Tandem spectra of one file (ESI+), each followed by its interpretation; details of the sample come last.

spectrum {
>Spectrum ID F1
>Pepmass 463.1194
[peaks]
74.976 -> 31
181.082 -> 34
186.989 -> 27
193.012 -> 29 C9H5O5+
285.073 -> 27 C16H13O5+ (loss of C6H10O6)
285.099 -> 29
313.070 -> 138 C17H13O6+ (loss of C5H10O5)
314.075 -> 36
328.077 -> 44
343.080 -> 251 C18H15O7+ (loss of C4H8O4)
368.101 -> 27
373.090 -> 46 C19H17O8+ (loss of C3H6O3)
381.085 -> 44
394.072 -> 30
409.948 -> 34
427.097 -> 108 C22H19O9+ (loss of 2 H2O)
442.119 -> 32
444.023 -> 29
445.115 -> 82 C22H21O10+ (loss of H2O)
446.115 -> 30
461.203 -> 28
463.124 -> 1000 C22H23O11+ (precursor)
}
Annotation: Ion formula C22H23O11+; adduct and structure open. This scan alone may not settle the call. Eluted at 149 s.

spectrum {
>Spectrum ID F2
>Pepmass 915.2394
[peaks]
127.035 -> 362
145.045 -> 218
216.947 -> 210 C2HO12+
229.923 -> 144
241.936 -> 128
247.929 -> 323
271.080 -> 140 C12H15O7+
299.921 -> 206
303.048 -> 1000 C15H11O7+
304.053 -> 482
307.061 -> 144 C18H11O5+
307.104 -> 136 C12H19O9+
319.930 -> 323
433.135 -> 187 C18H25O12+
565.967 -> 226
568.464 -> 125
655.967 -> 152
657.951 -> 148
677.980 -> 187
753.188 -> 144
754.195 -> 128
789.992 -> 230
}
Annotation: Best ion formula, uncertain: C39H47O25+. Eluted at 155 s.

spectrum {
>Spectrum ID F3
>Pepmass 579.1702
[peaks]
163.035 -> 11
177.057 -> 14
271.058 -> 1000 C15H11O5+
272.061 -> 168
273.065 -> 15
433.112 -> 666 C21H21O10+ (loss of C6H10O4)
434.114 -> 136
435.108 -> 21
579.174 -> 389 C27H31O14+ (precursor)
}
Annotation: [M+H]+ of C27H30O14; a weak lead is Isorhoifolin, CC1OC(OCC2OC(Oc3cc(O)c4c(=O)cc(-c5ccc(O)cc5)oc4c3)C(O)C(O)C2O)C(O)C(O)C1O or something close to it. Eluted at 159 s.
Chance of each structure for C27H30O14 [M+H]+: 0.68 Isorhoifolin, CC1OC(OCC2OC(Oc3cc(O)c4c(=O)cc(-c5ccc(O)cc5)oc4c3)C(O)C(O)C2O)C(O)C(O)C1O | 0.32 something else

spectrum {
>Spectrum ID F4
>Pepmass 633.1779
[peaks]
129.051 -> 68 C4H10NaO3+
153.015 -> 77 C5H6NaO4+
177.049 -> 32
219.015 -> 47
303.087 -> 175 C16H15O6+
304.083 -> 37
325.062 -> 29
331.061 -> 42
331.099 -> 68
341.037 -> 55
359.046 -> 57 C10H15O14+
360.066 -> 29
377.054 -> 95
395.061 -> 49 C17H15O11+
476.115 -> 247
477.117 -> 48
483.116 -> 50 C21H23O13+ (loss of C7H11NaO2)
503.092 -> 38
630.173 -> 186
630.673 -> 135
631.174 -> 140
633.179 -> 1000 C28H34NaO15+ (precursor)
}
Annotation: [M+Na]+ of C28H34O15; probably COc1cc(C2CC(=O)c3c(O)cc(OC4OC(CO)C(O)C(O)C4OC4OC(C)C(O)C(O)C4O)cc3O2)ccc1O or a near isomer. Eluted at 165 s.
Chance of each structure for C28H34O15 [M+Na]+: 0.30 Hesperidin, COc1ccc(C2CC(=O)c3c(O)cc(OC4OC(COC5OC(C)C(O)C(O)C5O)C(O)C(O)C4O)cc3O2)cc1O | 0.09 Neohesperidin, COc1ccc(C2CC(=O)c3c(O)cc(OC4OC(CO)C(O)C(O)C4OC4OC(C)C(O)C(O)C4O)cc3O2)cc1O | 0.07 Clematin, COc1cc(C2CC(=O)c3c(O)cc(OC4OC(COC5OC(C)C(O)C(O)C5O)C(O)C(O)C4O)cc3O2)ccc1O | 0.05 COc1cc(C2CC(=O)c3c(O)cc(OC4OC(CO)C(O)C(O)C4OC4OC(C)C(O)C(O)C4O)cc3O2)ccc1O | 0.04 COc1ccc(C=CC(=O)c2c(O)cc(OC3OC(CO)C(O)C(O)C3OC3OC(C)C(O)C(O)C3O)cc2O)cc1O | 0.45 something else

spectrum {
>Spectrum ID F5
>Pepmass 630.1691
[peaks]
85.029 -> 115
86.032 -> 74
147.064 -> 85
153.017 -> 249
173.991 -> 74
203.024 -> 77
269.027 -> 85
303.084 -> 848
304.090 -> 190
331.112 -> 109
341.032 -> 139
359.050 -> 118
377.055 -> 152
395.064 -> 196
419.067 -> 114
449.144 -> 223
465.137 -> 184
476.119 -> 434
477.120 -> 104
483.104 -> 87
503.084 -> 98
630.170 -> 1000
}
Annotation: Unassigned. Eluted at 166 s.

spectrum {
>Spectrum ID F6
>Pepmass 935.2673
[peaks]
147.063 -> 71
153.019 -> 95 C7H5O4+
177.051 -> 110
179.035 -> 78 C9H7O4+
303.086 -> 1000 C16H15O6+
304.089 -> 261
341.032 -> 130 C10H13O13+
344.013 -> 74
345.092 -> 104 C25H13O2+
359.050 -> 157
377.050 -> 290 C17H13O10+
395.067 -> 121
401.056 -> 65
413.125 -> 65
449.150 -> 146
630.183 -> 184
630.685 -> 181
631.175 -> 147 C23H35O20+
649.139 -> 114
667.154 -> 253
668.159 -> 133
685.171 -> 155 C22H37O24+
}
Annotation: Best ion formula, uncertain: C39H51O26+. Eluted at 166 s.

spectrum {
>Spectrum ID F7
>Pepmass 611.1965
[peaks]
85.028 -> 49 C4H5O2+
129.053 -> 66 C6H9O3+
147.063 -> 63 C6H11O4+
153.015 -> 54
177.054 -> 48 C10H9O3+
258.052 -> 56
286.046 -> 193
287.051 -> 30
301.069 -> 1000 C16H13O6+
302.072 -> 163
303.085 -> 527 C16H15O6+
304.088 -> 69
305.093 -> 38
327.153 -> 20
413.122 -> 35
431.139 -> 53 C15H27O14+ (loss of C13H8O)
449.140 -> 101 C22H25O10+ (loss of C6H10O5)
450.151 -> 22
463.122 -> 544 C22H23O11+ (loss of C6H12O4)
464.124 -> 120
465.137 -> 156 C22H25O11+ (loss of C6H10O4)
609.184 -> 311
}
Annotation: [M+H]+ of C28H34O15; probably Hesperidin, COc1ccc(C2CC(=O)c3c(O)cc(OC4OC(COC5OC(C)C(O)C(O)C5O)C(O)C(O)C4O)cc3O2)cc1O or a near isomer. Class: Flavonoids. Eluted at 168 s.
Chance of each structure for C28H34O15 [M+H]+: 0.35 Hesperidin, COc1ccc(C2CC(=O)c3c(O)cc(OC4OC(COC5OC(C)C(O)C(O)C5O)C(O)C(O)C4O)cc3O2)cc1O | 0.04 Neohesperidin, COc1ccc(C2CC(=O)c3c(O)cc(OC4OC(CO)C(O)C(O)C4OC4OC(C)C(O)C(O)C4O)cc3O2)cc1O | 0.04 Clematin, COc1cc(C2CC(=O)c3c(O)cc(OC4OC(COC5OC(C)C(O)C(O)C5O)C(O)C(O)C4O)cc3O2)ccc1O | 0.04 COc1ccc(C=CC(=O)c2c(O)cc(OC3OC(CO)C(O)C(O)C3OC3OC(C)C(O)C(O)C3O)cc2O)cc1O | 0.53 something else

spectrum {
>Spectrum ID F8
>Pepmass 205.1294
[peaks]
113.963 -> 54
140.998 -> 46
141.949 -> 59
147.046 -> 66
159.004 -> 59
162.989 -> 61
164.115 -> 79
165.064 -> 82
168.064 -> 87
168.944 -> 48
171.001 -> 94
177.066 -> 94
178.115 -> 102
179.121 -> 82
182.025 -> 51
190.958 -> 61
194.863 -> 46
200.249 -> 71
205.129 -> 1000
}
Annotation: Ion formula C10H18N2NaO+; adduct and structure open. This scan alone may not settle the call. Eluted at 176 s.

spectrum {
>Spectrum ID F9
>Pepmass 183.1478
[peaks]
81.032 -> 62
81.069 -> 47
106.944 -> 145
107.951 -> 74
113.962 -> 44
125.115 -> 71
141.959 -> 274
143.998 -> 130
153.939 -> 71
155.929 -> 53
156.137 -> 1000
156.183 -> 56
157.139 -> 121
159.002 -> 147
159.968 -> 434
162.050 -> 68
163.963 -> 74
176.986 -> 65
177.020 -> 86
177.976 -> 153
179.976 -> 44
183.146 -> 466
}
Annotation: Ion formula C10H19N2O+; adduct and structure open. This scan alone may not settle the call. Eluted at 176 s.

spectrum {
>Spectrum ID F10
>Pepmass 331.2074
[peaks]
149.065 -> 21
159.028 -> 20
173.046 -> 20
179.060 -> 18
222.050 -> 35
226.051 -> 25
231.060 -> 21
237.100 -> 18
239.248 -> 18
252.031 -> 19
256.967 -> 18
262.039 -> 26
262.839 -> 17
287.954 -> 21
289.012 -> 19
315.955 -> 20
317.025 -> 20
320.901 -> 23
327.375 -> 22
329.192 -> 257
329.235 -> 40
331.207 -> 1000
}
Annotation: Best ion formula, uncertain: C15H32NaO6+. Another ion of the same compound would help confirm this. Eluted at 184 s.

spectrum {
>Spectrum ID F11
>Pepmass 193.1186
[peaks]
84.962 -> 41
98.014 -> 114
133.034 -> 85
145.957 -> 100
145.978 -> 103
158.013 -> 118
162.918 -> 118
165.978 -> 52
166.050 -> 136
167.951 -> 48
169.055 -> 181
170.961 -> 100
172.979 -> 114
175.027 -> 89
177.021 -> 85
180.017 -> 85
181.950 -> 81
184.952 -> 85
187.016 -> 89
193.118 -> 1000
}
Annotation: Ion formula C10H18NaO2+; adduct and structure open. Another ion of the same compound would help confirm this. Eluted at 193 s.

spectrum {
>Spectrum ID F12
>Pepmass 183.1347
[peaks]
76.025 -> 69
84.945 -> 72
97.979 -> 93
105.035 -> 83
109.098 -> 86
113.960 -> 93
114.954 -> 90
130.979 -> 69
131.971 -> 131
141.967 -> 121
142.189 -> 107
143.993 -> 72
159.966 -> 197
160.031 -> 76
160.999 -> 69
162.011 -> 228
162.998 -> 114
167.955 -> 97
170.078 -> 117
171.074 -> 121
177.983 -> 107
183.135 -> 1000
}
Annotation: Best ion formula, uncertain: C9H20NaO2+. Another ion of the same compound would help confirm this. Some main peaks are unassigned, so the spectrum may be mixed. Eluted at 199 s.

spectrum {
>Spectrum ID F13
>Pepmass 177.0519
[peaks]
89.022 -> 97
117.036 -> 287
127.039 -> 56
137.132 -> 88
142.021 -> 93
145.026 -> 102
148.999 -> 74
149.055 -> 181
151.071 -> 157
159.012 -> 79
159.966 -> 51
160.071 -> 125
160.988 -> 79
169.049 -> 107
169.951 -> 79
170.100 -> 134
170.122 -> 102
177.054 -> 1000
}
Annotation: Precursor loses CH4O to 145.026. Eluted at 204 s.

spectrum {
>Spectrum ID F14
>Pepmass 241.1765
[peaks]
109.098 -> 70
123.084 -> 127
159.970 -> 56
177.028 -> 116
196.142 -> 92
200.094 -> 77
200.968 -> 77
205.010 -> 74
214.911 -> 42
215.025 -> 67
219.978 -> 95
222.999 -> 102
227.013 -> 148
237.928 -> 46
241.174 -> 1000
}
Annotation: Ion formula C12H26NaO3+; adduct and structure open. Another ion of the same compound would help confirm this. Eluted at 218 s.

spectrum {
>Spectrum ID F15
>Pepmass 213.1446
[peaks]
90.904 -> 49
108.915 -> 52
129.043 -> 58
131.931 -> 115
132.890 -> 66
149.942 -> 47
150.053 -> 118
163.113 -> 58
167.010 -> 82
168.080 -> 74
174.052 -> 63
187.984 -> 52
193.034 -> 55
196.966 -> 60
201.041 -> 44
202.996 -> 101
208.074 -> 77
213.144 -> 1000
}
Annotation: Best ion formula, uncertain: C10H22NaO3+. Another ion of the same compound would help confirm this. Eluted at 229 s.

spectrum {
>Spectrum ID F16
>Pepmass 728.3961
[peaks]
161.995 -> 32
173.088 -> 33
224.107 -> 132 C15H14NO+
308.123 -> 50
310.371 -> 32
312.201 -> 33
339.166 -> 96
354.277 -> 42
376.139 -> 32
377.179 -> 80
423.007 -> 35
474.240 -> 139
491.265 -> 35
502.225 -> 76
503.232 -> 109
519.278 -> 44
587.324 -> 91
615.321 -> 121
700.403 -> 60 C35H54N7O8+ (loss of CO)
701.405 -> 34
725.962 -> 35
728.395 -> 1000 C36H54N7O9+ (precursor)
}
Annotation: Best ion formula, uncertain: C36H54N7O9+. This scan alone may not settle the call. Eluted at 233 s.
Chance of each structure for C36H53N7O9 [M+H]+: 0.15 CC(C)CC1NC(=O)C(Cc2ccc(O)cc2)NC(=O)CNC(=O)C(CO)NC(=O)C2CCCN2C(=O)C2CCCN2C(=O)C(CC(C)C)NC1=O | 0.06 Citrusin III, CC(C)CC1NC(=O)C2CCCN2C(=O)C(CO)NC(=O)CNC(=O)C(Cc2ccc(O)cc2)NC(=O)C2CCCN2C(=O)C(CC(C)C)NC1=O | 0.79 something else

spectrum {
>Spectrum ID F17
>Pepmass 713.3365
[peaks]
117.063 -> 206
120.079 -> 182 C8H10N+
132.081 -> 206 C9H10N+
159.090 -> 500 C10H11N2+
167.116 -> 145 C9H15N2O+
224.132 -> 164
242.111 -> 210
256.137 -> 145
262.103 -> 164
306.161 -> 182 C19H20N3O+
353.193 -> 140
376.652 -> 154
381.189 -> 262
391.324 -> 224
500.268 -> 159
528.267 -> 341
588.315 -> 168
612.295 -> 150 C33H38N7O5+ (loss of C4H7NO2)
685.327 -> 360
685.356 -> 304
686.341 -> 234
713.340 -> 1000 C37H45N8O7+ (precursor)
}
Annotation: Ion C37H45N8O7+, likely [M+H]+ of C37H44N8O7; structure open. Class: Carboxylic acids and derivatives. This scan alone may not settle the call. Eluted at 234 s.
Chance of each structure for C37H44N8O7 [M+H]+: 0.19 CC1NC(=O)CNC(=O)CNC(=O)C(Cc2ccccc2)NC(=O)C(Cc2c[nH]c3ccccc23)NC(=O)C2CCCN2C(=O)C2CCCN2C1=O (in silico) | 0.81 something else

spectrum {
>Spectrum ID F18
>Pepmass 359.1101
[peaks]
162.066 -> 22
214.962 -> 13
239.069 -> 15 C15H11O3+ (loss of C4H8O4)
270.085 -> 13
270.966 -> 12
298.082 -> 91
299.081 -> 26
300.078 -> 14
310.039 -> 16
317.075 -> 21
326.078 -> 109
327.061 -> 26
327.097 -> 11
330.070 -> 21
343.106 -> 11
344.087 -> 108
345.094 -> 16 C18H17O7+ (loss of CH2)
345.408 -> 11
346.074 -> 12
354.985 -> 16
356.399 -> 16
359.112 -> 1000 C19H19O7+ (precursor)
}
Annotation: Ion C19H19O7+, likely [M+H]+ of C19H18O7; structure open. Eluted at 241 s.

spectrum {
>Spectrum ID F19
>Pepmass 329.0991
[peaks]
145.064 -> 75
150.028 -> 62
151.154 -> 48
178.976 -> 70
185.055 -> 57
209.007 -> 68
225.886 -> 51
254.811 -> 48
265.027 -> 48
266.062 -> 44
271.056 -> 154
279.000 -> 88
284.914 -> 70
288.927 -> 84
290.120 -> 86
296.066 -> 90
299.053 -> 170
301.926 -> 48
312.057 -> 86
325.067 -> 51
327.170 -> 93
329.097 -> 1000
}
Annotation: Ion formula C18H17O6+; adduct and structure open. This scan alone may not settle the call. Eluted at 245 s.

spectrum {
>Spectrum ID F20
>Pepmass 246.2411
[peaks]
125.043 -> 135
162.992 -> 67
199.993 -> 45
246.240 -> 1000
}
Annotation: Best ion formula, uncertain: C14H32NO2+. This scan alone may not settle the call. Eluted at 253 s.

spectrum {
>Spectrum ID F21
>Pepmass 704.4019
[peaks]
86.094 -> 220
120.082 -> 192 C8H10N+
177.105 -> 140
185.096 -> 256 C13H13O+
203.124 -> 140 C6H15N6O2+
205.096 -> 236 C11H13N2O2+
221.128 -> 392 C12H17N2O2+
249.127 -> 232 C18H17O+
284.196 -> 188 C14H26N3O3+
286.154 -> 176 C16H20N3O2+
288.138 -> 192
290.115 -> 300
306.142 -> 424
319.900 -> 128
391.231 -> 212
407.188 -> 192
478.218 -> 164 C23H32N3O8+
573.299 -> 176
591.315 -> 140
686.383 -> 464 C34H52N7O8+ (loss of H2O)
687.386 -> 148
704.399 -> 1000 C34H54N7O9+ (precursor)
}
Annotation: Ion C34H54N7O9+, likely [M+H]+ of C34H53N7O9; structure open. Class: Carboxylic acids and derivatives. This scan alone may not settle the call. Eluted at 267 s.

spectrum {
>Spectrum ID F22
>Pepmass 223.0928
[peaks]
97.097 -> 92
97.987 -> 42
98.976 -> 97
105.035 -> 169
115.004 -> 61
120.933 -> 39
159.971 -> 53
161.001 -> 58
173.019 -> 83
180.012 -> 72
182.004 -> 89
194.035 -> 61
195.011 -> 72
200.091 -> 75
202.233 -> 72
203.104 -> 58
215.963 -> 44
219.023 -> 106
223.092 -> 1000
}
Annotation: Best ion formula, uncertain: C10H16NaO4+. Another ion of the same compound would help confirm this. Eluted at 271 s.

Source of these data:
Sample origin: Citrus sinensis
Acquired on: maXis 4G
Sample: extract: ethanol (100%); material: leaf
Project: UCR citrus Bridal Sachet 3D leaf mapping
